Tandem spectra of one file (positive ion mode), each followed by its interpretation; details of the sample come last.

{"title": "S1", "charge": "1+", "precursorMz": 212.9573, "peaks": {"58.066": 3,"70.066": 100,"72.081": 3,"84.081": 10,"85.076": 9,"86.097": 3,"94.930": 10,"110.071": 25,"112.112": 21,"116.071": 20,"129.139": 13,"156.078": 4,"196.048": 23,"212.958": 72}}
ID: No confident formula. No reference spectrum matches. Retention time: 0.3 min.

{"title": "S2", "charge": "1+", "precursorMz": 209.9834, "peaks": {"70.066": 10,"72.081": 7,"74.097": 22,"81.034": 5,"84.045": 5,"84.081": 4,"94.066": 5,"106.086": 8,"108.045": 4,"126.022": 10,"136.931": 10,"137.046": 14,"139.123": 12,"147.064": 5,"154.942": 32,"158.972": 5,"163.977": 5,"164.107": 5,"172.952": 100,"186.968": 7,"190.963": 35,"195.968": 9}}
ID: Likely inorganic or metal-containing ion. Retention time: 0.4 min.

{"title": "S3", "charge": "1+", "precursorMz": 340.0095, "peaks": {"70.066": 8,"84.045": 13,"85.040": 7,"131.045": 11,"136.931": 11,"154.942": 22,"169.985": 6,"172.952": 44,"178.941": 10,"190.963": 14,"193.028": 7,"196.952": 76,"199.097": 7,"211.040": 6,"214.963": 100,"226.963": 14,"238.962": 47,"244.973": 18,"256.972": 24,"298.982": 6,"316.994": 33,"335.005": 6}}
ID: Likely inorganic or metal-containing ion. Retention time: 0.6 min.

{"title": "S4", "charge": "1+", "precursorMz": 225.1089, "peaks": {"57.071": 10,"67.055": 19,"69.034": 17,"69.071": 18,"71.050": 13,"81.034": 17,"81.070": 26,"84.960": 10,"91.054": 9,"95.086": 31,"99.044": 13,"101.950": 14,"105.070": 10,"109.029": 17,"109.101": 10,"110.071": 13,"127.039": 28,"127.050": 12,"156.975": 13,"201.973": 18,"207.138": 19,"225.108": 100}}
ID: Low-mass fragments fit 110.071 C5H8N3+, 109.101 C8H13+, 99.044 C5H7O2+, 95.086 C7H11+, 81.070 C6H9+, 71.050 C4H7O+, 69.071 C5H9+, 69.034 C4H5O+, 67.055 C5H7+, 57.071 C4H9+. Commonly read as 110.071 (histidine immonium), though other structures fit. No confident formula. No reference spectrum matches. Retention time: 1.4 min.

{"title": "S5", "charge": "1+", "precursorMz": 344.2285, "peaks": {"56.050": 7,"60.045": 9,"69.070": [9, "C5H9+"],"70.066": 66,"72.081": 36,"84.045": 18,"84.081": 46,"86.097": 100,"87.056": 6,"87.100": 6,"88.040": 7,"89.060": [87, "C4H9O2+"],"110.071": 16,"116.071": 8,"120.081": 17,"129.102": 27,"133.086": [52, "C6H13O3+"],"143.118": 7,"158.093": 8,"175.119": 7,"177.113": [12, "C8H17O4+"],"327.201": [60, "C14H31O8+"]}}
ID: Ion formula probably C14H34NO8+. This scan alone may not settle the call. Retention time: 2.2 min.

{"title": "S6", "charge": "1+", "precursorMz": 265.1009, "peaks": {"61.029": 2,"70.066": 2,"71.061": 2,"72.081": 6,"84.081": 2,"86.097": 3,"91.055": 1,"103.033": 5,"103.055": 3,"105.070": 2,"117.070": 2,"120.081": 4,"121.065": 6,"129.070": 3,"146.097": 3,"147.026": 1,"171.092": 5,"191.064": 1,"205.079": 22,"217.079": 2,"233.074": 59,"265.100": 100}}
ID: Candidate ion formulas, none certain: C13H17N2O2S+ (score 0.57, explains 100%). Top candidate: [M+H]+ of C13H16N2O2S. Under C13H17N2O2S+: fragment formulas: 233.074 C12H13N2OS+, 205.079 C11H13N2S+, 171.092 C11H11N2+, 146.097 C10H12N+, 129.070 C10H9+, 121.065 C8H9O+, 120.081 C8H10N+, 103.055 C8H7+, 103.033 C3H7N2S+, 86.097 C5H12N+, 72.081 C4H10N+. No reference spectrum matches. Retention time: 2.2 min.

{"title": "S7", "charge": "1+", "precursorMz": 219.1134, "peaks": {"72.081": [9, "C4H10N+"],"86.097": 9,"87.056": [100, "C3H7N2O+"],"105.070": [32, "C8H9+"],"115.049": 6,"117.070": 3,"120.081": [4, "C8H10N+"],"132.081": 3,"133.065": [5, "C9H9O+"],"154.942": 3,"172.953": 9,"175.087": [88, "C10H11N2O+"],"184.074": 7,"201.102": [9, "C12H13N2O+"],"219.113": [13, "precursor"]}}
ID: Likely formula C12H14N2O2 ([M+H]+, ion C12H15N2O2+). Retention time: 2.3 min.

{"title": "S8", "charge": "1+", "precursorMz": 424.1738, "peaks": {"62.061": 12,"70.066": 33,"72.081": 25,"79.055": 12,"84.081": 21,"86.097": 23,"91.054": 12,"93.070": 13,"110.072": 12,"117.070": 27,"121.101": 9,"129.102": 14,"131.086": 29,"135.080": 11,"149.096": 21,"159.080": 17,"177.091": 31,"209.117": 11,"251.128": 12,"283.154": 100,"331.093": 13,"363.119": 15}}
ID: Low-mass fragments fit 131.086 C10H11+, 121.101 C9H13+, 117.070 C9H9+, 110.072 C5H8N3+, 93.070 C7H9+, 91.054 C7H7+, 86.097 C5H12N+, 84.081 C5H10N+, 79.055 C6H7+, 72.081 C4H10N+, 70.066 C4H8N+, 62.061 C2H8NO+. Commonly read as 84.081 (lysine or pipecolate immonium), 70.066 (proline immonium), though other structures fit. Candidate ion formulas, none certain: C16H30N3O8S+ (score 0.20, explains 92%). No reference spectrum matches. Retention time: 2.4 min.

{"title": "S9", "charge": "1+", "precursorMz": 212.1650, "peaks": {"67.055": [39, "C5H7+"],"69.070": [16, "C5H9+"],"79.055": [22, "C6H7+"],"81.070": [48, "C6H9+"],"92.050": [16, "C6H6N+"],"93.070": [45, "C7H9+"],"94.066": [73, "C6H8N+"],"95.086": [15, "C7H11+"],"97.065": [47, "C6H9O+"],"107.086": [20, "C8H11+"],"109.101": [13, "C8H13+"],"119.061": 100,"133.101": [16, "C10H13+"],"135.117": [19, "C10H15+"],"149.132": [33, "C11H17+"],"152.070": 44,"159.117": [33, "C12H15+"],"177.127": [16, "C12H17O+"],"180.065": 15,"195.091": 30,"195.138": [28, "C12H19O2+"],"212.163": [53, "precursor"]}}
ID: Ion formula C12H22NO2+; adduct and structure open. Retention time: 2.4 min.

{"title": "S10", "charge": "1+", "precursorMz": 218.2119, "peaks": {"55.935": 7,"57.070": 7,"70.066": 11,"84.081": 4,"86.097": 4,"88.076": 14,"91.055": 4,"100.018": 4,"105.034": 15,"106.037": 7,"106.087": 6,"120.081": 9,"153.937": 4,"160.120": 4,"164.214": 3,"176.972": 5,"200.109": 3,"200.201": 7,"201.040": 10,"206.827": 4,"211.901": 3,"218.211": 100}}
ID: Ion formula probably C12H28NO2+. Retention time: 2.4 min.

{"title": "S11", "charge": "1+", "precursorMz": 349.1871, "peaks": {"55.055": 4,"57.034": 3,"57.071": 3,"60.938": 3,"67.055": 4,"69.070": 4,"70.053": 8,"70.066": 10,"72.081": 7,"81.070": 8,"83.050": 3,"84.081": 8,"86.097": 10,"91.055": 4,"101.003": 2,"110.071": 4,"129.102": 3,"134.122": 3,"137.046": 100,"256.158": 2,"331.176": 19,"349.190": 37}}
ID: Low-mass fragments fit 86.097 C5H12N+, 84.081 C5H10N+, 81.070 C6H9+, 72.081 C4H10N+, 70.066 C4H8N+. Candidate ion formulas, none certain: C17H25N4O4+ (score 0.35, explains 94%). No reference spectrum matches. Retention time: 2.4 min.

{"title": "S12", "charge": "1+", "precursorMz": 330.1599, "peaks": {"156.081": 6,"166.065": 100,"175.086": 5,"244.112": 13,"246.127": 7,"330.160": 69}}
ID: Low-mass fragments fit 156.081 C11H10N+. Candidate ion formulas, none certain: C21H20N3O+ (score 0.24, explains 100%). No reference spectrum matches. Retention time: 2.4 min.

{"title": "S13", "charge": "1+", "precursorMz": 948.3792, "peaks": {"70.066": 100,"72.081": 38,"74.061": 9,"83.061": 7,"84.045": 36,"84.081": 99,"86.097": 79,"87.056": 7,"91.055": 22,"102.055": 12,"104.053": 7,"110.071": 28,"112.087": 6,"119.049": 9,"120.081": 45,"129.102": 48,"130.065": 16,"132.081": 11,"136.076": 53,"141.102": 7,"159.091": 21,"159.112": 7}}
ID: Low-mass fragments fit 159.091 C10H11N2+, 132.081 C9H10N+, 130.065 C9H8N+, 120.081 C8H10N+, 112.087 C5H10N3+, 110.071 C5H8N3+, 102.055 C4H8NO2+, 91.055 C7H7+, 87.056 C3H7N2O+, 86.097 C5H12N+, 84.081 C5H10N+, 84.045 C4H6NO+, 83.061 C4H7N2+, 74.061 C3H8NO+, 72.081 C4H10N+, 70.066 C4H8N+. Commonly read as 159.091 (tryptophan immonium), 130.065 (indole methylene), 120.081 (phenylalanine immonium), though other structures fit. No confident formula. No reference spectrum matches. Retention time: 2.4 min.

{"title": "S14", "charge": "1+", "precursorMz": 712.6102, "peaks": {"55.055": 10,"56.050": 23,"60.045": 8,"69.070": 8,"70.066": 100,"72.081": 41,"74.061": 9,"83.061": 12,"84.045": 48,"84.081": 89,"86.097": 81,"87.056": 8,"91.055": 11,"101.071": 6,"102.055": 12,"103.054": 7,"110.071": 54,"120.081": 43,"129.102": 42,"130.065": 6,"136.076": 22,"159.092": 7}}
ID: Low-mass fragments fit 159.092 C10H11N2+, 130.065 C9H8N+, 120.081 C8H10N+, 110.071 C5H8N3+, 103.054 C8H7+, 102.055 C4H8NO2+, 101.071 C4H9N2O+, 91.055 C7H7+, 87.056 C3H7N2O+, 86.097 C5H12N+, 84.081 C5H10N+, 84.045 C4H6NO+, 83.061 C4H7N2+, 74.061 C3H8NO+, 72.081 C4H10N+, 70.066 C4H8N+, 69.070 C5H9+, 60.045 C2H6NO+, 56.050 C3H6N+, 55.055 C4H7+. Commonly read as 120.081 (phenylalanine immonium), 110.071 (histidine immonium), 86.097 (leucine or isoleucine immonium), though other structures fit. No confident formula. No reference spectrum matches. Retention time: 2.5 min.

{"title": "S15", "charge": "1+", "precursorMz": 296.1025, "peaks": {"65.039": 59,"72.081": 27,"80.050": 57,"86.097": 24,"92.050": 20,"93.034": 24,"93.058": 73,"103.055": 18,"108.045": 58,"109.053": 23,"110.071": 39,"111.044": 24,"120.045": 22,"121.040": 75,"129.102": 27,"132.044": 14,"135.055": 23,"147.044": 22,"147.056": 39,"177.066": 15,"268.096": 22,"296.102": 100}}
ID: Candidate ion formulas, none certain: C16H14N3O3+ (score 0.84, explains 96%). Top candidate: [M+H]+ of C16H13N3O3. Under C16H14N3O3+: fragment formulas: 177.066 C9H9N2O2+, 147.056 C8H7N2O+, 147.044 C9H7O2+, 135.055 C7H7N2O+, 132.044 C8H6NO+, 121.040 C6H5N2O+, 120.045 C7H6NO+, 111.044 C6H7O2+, 110.071 C5H8N3+, 108.045 C6H6NO+, 103.055 C8H7+, 93.034 C6H5O+, 92.050 C6H6N+, 80.050 C5H6N+, 65.039 C5H5+. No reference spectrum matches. Retention time: 2.5 min.

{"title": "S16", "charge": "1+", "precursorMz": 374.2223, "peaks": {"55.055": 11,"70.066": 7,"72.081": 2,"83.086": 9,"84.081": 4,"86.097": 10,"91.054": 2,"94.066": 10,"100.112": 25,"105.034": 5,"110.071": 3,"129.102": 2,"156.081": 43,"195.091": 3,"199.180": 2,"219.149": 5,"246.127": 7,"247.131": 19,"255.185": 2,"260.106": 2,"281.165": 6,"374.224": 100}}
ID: Low-mass fragments fit 156.081 C11H10N+, 110.071 C5H8N3+, 100.112 C6H14N+, 94.066 C6H8N+, 91.054 C7H7+, 86.097 C5H12N+, 84.081 C5H10N+, 83.086 C6H11+, 72.081 C4H10N+, 70.066 C4H8N+, 55.055 C4H7+. Commonly read as 86.097 (leucine or isoleucine immonium), 70.066 (proline immonium), though other structures fit. No confident formula. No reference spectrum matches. Retention time: 2.5 min.

{"title": "S17", "charge": "1+", "precursorMz": 342.1596, "peaks": {"70.066": 2,"72.081": 2,"77.039": 1,"79.055": 1,"84.081": [3, "C5H10N+"],"86.097": 3,"92.050": [2, "C6H6N+"],"94.066": [10, "C6H8N+"],"103.055": [18, "C8H7+"],"106.066": [3, "C7H8N+"],"119.061": [11, "C7H7N2+"],"131.049": [51, "C9H7O+"],"148.076": [5, "C9H10NO+"],"167.073": 2,"168.081": [7, "C12H10N+"],"182.097": [4, "C13H12N+"],"195.092": [14, "C13H11N2+"],"212.119": [43, "C13H14N3+"],"236.117": 2,"266.153": 9,"298.180": 1,"342.160": [100, "precursor"]}}
ID: Likely N-(N,N'-diphenylcarbamimidoyl)-3-phenylprop-2-enamide, O=C(C=Cc1ccccc1)NC(=Nc1ccccc1)Nc1ccccc1 (C22H19N3O, [M+H]+). Likely class: Cinnamic acids and derivatives. Retention time: 2.5 min.
Ranked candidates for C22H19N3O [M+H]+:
  N-(N,N'-diphenylcarbamimidoyl)-3-phenylprop-2-enamide, O=C(C=Cc1ccccc1)NC(=Nc1ccccc1)Nc1ccccc1, p=0.71
  something else, p=0.29

{"title": "S18", "charge": "1+", "precursorMz": 1008.6687, "peaks": {"70.066": [100, "C4H8N+"],"72.081": [37, "C4H10N+"],"74.061": [7, "C3H8NO+"],"83.061": [11, "C4H7N2+"],"84.045": [32, "C4H6NO+"],"84.081": [82, "C5H10N+"],"86.097": [73, "C5H12N+"],"87.056": [7, "C3H7N2O+"],"91.055": [10, "C7H7+"],"93.045": [7, "C5H5N2+"],"101.071": [7, "C4H9N2O+"],"102.055": [9, "C4H8NO2+"],"103.054": [7, "C8H7+"],"104.053": 5,"110.071": [61, "C5H8N3+"],"112.087": [6, "C5H10N3+"],"115.087": [6, "C5H11N2O+"],"120.081": [48, "C8H10N+"],"129.102": [44, "C6H13N2O+"],"130.065": [7, "C9H8N+"],"136.076": [25, "C8H10NO+"],"159.091": [10, "C10H11N2+"]}}
ID: [2M+NH4]+ of C27H45NO7; a weak lead is Ser-CA, CC(CCC(=O)NC(CO)C(=O)O)C1CCC2C3C(O)CC4CC(O)CCC4(C)C3CC(O)C12C or something close to it. This ion alone may not settle the call. Retention time: 2.5 min.

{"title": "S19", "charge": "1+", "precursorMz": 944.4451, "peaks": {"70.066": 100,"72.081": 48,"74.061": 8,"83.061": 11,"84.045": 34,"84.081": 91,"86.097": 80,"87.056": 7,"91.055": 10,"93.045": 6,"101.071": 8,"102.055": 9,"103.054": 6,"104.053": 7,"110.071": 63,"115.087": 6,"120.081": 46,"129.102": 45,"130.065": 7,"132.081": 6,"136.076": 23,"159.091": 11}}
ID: Low-mass fragments fit 159.091 C10H11N2+, 132.081 C9H10N+, 130.065 C9H8N+, 120.081 C8H10N+, 115.087 C5H11N2O+, 110.071 C5H8N3+, 103.054 C8H7+, 102.055 C4H8NO2+, 101.071 C4H9N2O+, 93.045 C5H5N2+, 91.055 C7H7+, 87.056 C3H7N2O+, 86.097 C5H12N+, 84.081 C5H10N+, 84.045 C4H6NO+, 83.061 C4H7N2+, 74.061 C3H8NO+, 72.081 C4H10N+, 70.066 C4H8N+. Commonly read as 120.081 (phenylalanine immonium), 110.071 (histidine immonium), 86.097 (leucine or isoleucine immonium), though other structures fit. No confident formula. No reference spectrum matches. Retention time: 2.5 min.

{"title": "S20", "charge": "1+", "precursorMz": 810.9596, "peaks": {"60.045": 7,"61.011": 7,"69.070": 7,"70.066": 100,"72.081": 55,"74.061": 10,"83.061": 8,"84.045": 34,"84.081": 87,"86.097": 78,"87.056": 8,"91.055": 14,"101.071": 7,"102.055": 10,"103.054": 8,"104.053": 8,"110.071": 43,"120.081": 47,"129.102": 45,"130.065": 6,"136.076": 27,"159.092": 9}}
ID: Low-mass fragments fit 159.092 C10H11N2+, 130.065 C9H8N+, 120.081 C8H10N+, 110.071 C5H8N3+, 103.054 C8H7+, 102.055 C4H8NO2+, 101.071 C4H9N2O+, 91.055 C7H7+, 87.056 C3H7N2O+, 86.097 C5H12N+, 84.081 C5H10N+, 84.045 C4H6NO+, 83.061 C4H7N2+, 74.061 C3H8NO+, 72.081 C4H10N+, 70.066 C4H8N+, 69.070 C5H9+, 60.045 C2H6NO+. Commonly read as 120.081 (phenylalanine immonium), 110.071 (histidine immonium), 86.097 (leucine or isoleucine immonium), though other structures fit. No confident formula. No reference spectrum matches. Retention time: 2.5 min.

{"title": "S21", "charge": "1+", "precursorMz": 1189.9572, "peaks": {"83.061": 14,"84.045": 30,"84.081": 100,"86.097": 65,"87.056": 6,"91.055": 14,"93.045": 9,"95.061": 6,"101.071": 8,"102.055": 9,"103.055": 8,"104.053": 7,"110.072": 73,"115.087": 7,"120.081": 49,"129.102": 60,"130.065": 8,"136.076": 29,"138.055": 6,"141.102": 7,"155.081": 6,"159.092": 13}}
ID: Low-mass fragments fit 159.092 C10H11N2+, 130.065 C9H8N+, 120.081 C8H10N+, 115.087 C5H11N2O+, 110.072 C5H8N3+, 103.055 C8H7+, 102.055 C4H8NO2+, 101.071 C4H9N2O+, 95.061 C5H7N2+, 93.045 C5H5N2+, 91.055 C7H7+, 87.056 C3H7N2O+, 86.097 C5H12N+, 84.081 C5H10N+, 84.045 C4H6NO+, 83.061 C4H7N2+. Commonly read as 120.081 (phenylalanine immonium), 110.072 (histidine immonium), 84.081 (lysine or pipecolate immonium), though other structures fit. No confident formula. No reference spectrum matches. Retention time: 2.6 min.

{"title": "S22", "charge": "1+", "precursorMz": 337.2456, "peaks": {"55.055": [11, "C4H7+"],"67.055": [14, "C5H7+"],"69.070": [9, "C5H9+"],"70.066": [12, "C4H8N+"],"71.086": [8, "C5H11+"],"72.081": [6, "C4H10N+"],"79.055": [8, "C6H7+"],"81.070": [14, "C6H9+"],"84.081": [12, "C5H10N+"],"86.097": [9, "C5H12N+"],"91.055": [12, "C7H7+"],"93.070": [8, "C7H9+"],"95.086": [12, "C7H11+"],"105.070": [11, "C8H9+"],"107.086": [7, "C8H11+"],"110.072": 9,"120.081": [7, "C8H10N+"],"126.052": [19, "C4H9NNaO2+"],"212.201": [20, "C13H26NO+"],"234.183": [20, "C13H25NNaO+"],"279.240": [24, "C15H32N2NaO+"],"337.245": [100, "precursor"]}}
ID: [M+Na]+ of C17H34N2O3; best candidate, uncertain: 2-[3-(decanoylamino)propyl-dimethylazaniumyl]acetate, CCCCCCCCCC(=O)NCCC[N+](C)(C)CC(=O)[O-]. This ion alone may not settle the call. Retention time: 2.6 min.

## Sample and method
Sample origin: Golden Syrian hamster
Instrument: Q Exactive Plus
Sample metadata: material: spleen; method: C8 column, positive mode, Q Exactive Plus; treatment: antibiotics; health: uninfected
Study: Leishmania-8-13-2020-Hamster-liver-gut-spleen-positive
